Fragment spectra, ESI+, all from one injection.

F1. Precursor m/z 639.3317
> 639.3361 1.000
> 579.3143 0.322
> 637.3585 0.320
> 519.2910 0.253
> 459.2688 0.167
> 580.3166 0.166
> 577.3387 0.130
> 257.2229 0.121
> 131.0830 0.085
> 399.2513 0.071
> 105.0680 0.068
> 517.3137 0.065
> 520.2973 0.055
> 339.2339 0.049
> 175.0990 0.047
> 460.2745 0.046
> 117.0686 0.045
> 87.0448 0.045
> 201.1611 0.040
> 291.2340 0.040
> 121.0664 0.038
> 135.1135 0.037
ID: Neutral losses: C6H12O6 to 459.2688. Best ion formula, uncertain: C31H52NaO12+. This scan alone may not settle the call. (p = 0.80). RT = 6.5 min

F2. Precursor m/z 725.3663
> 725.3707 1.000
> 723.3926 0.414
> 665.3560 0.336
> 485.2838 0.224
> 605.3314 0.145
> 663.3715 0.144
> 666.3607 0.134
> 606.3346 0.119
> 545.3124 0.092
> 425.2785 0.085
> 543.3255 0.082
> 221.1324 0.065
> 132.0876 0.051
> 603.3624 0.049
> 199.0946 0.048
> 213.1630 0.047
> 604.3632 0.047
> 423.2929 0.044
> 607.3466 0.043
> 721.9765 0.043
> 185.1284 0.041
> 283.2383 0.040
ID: Best ion formula, uncertain: C35H58NaO14+. This scan alone may not settle the call. (p = 0.80). RT = 6.5 min

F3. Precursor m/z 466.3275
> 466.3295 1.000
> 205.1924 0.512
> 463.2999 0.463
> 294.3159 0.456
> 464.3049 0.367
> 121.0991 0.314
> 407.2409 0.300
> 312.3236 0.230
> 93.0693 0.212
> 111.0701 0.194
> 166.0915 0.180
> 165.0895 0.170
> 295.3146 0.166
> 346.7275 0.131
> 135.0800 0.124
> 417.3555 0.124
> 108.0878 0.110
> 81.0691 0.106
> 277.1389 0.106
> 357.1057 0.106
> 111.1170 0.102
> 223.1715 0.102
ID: Composition C23H49NO6P+; not identified further. This scan alone may not settle the call. RT = 6.5 min

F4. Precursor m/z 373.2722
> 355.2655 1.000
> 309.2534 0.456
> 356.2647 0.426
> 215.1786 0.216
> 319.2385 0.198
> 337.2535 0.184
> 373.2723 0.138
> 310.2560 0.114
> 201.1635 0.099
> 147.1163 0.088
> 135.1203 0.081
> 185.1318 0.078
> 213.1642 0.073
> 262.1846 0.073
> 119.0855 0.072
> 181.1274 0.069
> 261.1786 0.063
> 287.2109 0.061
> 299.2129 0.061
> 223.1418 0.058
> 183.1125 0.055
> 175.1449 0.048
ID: Neutral losses: 3 H2O to 319.2385. Composition C24H37O3+; not identified further. This scan alone may not settle the call. RT = 6.5 min

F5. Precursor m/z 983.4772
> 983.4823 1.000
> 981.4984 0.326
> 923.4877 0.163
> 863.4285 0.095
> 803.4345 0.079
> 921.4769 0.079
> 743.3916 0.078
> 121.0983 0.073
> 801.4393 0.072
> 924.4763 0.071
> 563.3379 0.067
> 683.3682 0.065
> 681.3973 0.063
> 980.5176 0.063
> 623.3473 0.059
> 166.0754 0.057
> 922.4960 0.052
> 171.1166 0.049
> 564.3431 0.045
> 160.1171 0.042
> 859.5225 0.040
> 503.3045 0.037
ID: Best ion formula, uncertain: C47H76NaO20+. This scan alone may not settle the call. (p = 0.82). RT = 6.5 min

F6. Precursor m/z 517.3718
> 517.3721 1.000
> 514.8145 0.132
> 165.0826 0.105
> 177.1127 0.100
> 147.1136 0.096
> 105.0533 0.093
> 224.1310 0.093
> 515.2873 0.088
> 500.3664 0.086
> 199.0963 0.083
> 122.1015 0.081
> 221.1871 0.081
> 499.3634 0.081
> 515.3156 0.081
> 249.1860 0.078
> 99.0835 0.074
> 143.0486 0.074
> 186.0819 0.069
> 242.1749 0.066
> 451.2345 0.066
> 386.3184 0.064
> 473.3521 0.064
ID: Best ion formula, uncertain: C26H54NaO8+. This ion alone may not settle the call. RT = 6.6 min

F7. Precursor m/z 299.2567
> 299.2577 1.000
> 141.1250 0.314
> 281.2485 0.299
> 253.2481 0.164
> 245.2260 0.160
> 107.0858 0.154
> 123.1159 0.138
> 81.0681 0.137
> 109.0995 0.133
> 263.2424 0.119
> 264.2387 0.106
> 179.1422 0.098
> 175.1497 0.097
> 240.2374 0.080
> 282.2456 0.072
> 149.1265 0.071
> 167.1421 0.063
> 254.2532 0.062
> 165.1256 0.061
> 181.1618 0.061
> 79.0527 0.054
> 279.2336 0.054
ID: Neutral losses: 3 H2O to 245.2260. Main product ions: 281.2485 C18H33O2+, 245.2260 C18H29+. Best ion formula, uncertain: C18H35O3+. RT = 6.6 min

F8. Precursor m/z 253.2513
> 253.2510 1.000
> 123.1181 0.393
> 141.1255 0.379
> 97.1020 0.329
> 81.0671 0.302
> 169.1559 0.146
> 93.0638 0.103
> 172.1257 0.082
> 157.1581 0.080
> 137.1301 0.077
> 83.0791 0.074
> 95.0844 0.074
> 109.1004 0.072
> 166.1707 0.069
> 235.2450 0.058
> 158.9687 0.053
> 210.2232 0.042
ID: Best ion formula, uncertain: C17H33O+. This scan alone may not settle the call. RT = 6.6 min

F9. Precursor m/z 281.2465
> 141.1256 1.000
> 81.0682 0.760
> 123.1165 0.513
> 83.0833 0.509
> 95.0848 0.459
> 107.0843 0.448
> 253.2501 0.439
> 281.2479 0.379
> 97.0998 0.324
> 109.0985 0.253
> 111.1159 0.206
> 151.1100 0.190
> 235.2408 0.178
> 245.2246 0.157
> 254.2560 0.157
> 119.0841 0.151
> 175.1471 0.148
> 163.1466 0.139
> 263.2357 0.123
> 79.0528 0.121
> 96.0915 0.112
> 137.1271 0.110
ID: Neutral losses: H2O to 263.2357, CO to 253.2501, 2 H2O to 245.2246, CH2O2 to 235.2408. Composition C18H33O2+; not identified further. This scan alone may not settle the call. RT = 6.6 min

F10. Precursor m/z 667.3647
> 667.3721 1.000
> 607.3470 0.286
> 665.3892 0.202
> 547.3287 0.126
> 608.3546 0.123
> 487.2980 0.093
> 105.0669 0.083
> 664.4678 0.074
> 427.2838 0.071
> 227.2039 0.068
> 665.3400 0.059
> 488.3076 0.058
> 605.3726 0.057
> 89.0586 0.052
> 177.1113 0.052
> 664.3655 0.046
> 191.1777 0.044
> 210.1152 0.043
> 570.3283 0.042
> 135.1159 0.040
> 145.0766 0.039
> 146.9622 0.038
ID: Neutral losses: C6H12O6 to 487.2980. By mass alone: 135.1159 C10H15+, 89.0586 C4H9O2+. Often a marker: 89.0586 (polyethylene glycol unit); isomers are possible. RT = 6.6 min

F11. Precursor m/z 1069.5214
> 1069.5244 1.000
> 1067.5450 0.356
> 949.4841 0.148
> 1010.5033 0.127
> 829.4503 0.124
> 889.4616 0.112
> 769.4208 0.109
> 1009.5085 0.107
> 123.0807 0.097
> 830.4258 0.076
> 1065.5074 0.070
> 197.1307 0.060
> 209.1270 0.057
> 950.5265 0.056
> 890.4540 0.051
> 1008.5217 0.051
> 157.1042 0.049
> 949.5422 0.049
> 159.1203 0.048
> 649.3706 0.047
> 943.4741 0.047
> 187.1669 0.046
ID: Best ion formula, uncertain: C51H82NaO22+. This scan alone may not settle the call. RT = 6.6 min

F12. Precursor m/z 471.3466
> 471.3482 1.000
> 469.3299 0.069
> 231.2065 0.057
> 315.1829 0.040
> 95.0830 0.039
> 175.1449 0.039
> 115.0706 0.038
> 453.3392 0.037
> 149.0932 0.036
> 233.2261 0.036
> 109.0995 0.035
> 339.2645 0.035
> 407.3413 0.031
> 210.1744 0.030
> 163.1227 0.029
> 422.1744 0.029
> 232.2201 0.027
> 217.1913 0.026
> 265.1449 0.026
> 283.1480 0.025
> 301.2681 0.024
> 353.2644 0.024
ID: Composition C30H47O4+; not identified further. This scan alone may not settle the call. RT = 6.7 min

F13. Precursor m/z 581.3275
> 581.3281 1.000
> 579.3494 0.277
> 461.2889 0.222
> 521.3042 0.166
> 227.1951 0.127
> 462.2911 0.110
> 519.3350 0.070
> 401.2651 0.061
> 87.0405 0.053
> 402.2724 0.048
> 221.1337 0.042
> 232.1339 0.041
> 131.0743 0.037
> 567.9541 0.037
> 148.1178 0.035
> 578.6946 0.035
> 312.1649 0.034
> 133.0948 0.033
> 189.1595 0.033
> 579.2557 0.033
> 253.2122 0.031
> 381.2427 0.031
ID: Neutral losses: C2H4O2 to 521.3042, C6H12O6 to 401.2651. Best ion formula, uncertain: C29H50NaO10+. This scan alone may not settle the call. RT = 6.7 min

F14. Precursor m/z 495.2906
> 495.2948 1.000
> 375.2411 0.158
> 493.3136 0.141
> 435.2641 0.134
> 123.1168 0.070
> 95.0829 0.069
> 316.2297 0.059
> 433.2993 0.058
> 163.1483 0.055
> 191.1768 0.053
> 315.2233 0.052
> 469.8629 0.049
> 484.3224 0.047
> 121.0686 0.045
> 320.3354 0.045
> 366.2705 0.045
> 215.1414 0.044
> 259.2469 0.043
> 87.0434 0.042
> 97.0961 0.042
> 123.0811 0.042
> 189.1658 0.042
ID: Best ion formula, uncertain: C25H44NaO8+. This scan alone may not settle the call. RT = 6.7 min

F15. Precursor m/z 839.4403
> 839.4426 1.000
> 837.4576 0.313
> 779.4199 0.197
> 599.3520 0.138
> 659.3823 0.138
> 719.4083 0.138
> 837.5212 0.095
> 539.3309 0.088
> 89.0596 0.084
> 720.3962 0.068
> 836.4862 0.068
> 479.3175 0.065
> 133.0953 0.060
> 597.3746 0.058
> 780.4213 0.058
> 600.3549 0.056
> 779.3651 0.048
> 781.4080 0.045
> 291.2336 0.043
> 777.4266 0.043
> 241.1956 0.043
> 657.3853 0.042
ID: Neutral losses: C2H4O2 to 779.4199. Best ion formula, uncertain: C41H68NaO16+. This scan alone may not settle the call. RT = 6.7 min

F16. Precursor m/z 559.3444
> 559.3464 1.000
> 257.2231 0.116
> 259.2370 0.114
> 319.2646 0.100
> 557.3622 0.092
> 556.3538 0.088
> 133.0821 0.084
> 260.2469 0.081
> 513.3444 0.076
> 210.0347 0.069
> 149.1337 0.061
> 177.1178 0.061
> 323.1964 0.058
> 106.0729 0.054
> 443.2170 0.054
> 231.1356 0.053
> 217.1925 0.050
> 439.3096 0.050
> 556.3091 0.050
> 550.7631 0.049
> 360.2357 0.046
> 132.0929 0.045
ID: Composition C27H52NaO10+; not identified further. This ion alone may not settle the call. RT = 6.7 min

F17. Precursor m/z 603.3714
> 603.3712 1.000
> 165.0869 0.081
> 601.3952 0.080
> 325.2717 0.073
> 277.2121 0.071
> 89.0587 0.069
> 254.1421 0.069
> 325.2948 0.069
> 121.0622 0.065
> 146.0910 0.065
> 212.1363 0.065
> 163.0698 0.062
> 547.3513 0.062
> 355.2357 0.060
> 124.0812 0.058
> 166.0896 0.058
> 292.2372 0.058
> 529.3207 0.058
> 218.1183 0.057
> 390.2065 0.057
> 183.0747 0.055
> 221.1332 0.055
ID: Best ion formula, uncertain: C29H56NaO11+. This ion alone may not settle the call. RT = 6.7 min

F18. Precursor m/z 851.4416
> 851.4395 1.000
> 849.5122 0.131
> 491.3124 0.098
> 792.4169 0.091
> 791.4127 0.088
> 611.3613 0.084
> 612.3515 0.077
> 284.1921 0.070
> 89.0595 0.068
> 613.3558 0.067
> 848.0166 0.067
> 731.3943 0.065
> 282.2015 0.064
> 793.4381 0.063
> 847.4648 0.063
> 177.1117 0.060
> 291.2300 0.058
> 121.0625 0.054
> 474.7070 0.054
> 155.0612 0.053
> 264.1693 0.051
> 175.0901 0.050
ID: Best ion formula, uncertain: C42H68NaO16+. (p = 0.57). RT = 6.7 min

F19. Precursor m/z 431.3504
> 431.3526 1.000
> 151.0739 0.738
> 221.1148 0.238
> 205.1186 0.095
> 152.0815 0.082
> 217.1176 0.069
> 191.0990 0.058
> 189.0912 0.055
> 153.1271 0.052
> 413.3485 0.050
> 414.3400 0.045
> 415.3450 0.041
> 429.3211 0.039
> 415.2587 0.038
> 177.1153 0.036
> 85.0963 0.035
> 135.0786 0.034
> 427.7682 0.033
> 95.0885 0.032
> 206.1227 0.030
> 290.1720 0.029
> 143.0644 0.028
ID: Composition C28H47O3+; not identified further. This scan alone may not settle the call. RT = 6.7 min

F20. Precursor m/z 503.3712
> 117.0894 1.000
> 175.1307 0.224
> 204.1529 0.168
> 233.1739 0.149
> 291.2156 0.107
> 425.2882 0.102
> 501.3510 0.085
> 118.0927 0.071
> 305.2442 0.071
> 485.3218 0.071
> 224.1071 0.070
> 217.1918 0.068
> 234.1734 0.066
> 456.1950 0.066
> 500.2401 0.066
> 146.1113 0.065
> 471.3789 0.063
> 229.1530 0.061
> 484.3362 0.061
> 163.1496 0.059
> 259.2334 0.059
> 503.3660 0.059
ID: Best ion formula, uncertain: C31H51O5+. This scan alone may not settle the call. Some main peaks are unassigned, so the spectrum may be mixed. RT = 6.8 min

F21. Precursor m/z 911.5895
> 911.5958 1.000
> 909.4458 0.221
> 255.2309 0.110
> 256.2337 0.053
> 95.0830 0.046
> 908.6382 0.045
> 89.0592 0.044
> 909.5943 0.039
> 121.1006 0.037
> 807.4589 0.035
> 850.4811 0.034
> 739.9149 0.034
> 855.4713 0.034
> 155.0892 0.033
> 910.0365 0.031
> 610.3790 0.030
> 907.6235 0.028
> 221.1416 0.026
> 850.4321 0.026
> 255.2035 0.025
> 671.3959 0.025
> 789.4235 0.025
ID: Composition C44H88NaO17+; not identified further. This ion alone may not settle the call. RT = 6.8 min

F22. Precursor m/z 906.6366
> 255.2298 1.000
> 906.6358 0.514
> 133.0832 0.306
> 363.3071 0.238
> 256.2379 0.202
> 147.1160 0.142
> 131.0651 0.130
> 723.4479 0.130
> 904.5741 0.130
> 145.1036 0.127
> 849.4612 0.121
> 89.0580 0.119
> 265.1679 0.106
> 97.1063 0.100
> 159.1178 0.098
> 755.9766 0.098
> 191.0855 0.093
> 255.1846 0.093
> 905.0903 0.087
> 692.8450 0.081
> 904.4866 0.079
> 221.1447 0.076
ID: Likely CCCCCCCCCCCCCC(=O)OCCOCCOCCOCCOCCOCCOCCOCCOCCOCCOCCOCCOCCOCCOCCO or a close isomer (C44H88O17, [M+NH4]+). Class: Fatty Acyls. This scan alone may not settle the call. (p = 0.72). RT = 6.8 min.
Structure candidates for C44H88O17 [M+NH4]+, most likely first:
- CCCCCCCCCCCCCC(=O)OCCOCCOCCOCCOCCOCCOCCOCCOCCOCCOCCOCCOCCOCCOCCO (72%)
- other (28%)

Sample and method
Species: Homo sapiens
MS platform: maXis impact HD
Run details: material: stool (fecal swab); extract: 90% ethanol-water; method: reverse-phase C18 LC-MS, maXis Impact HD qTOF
Title: American Gut Phase 1 - Metabolomics
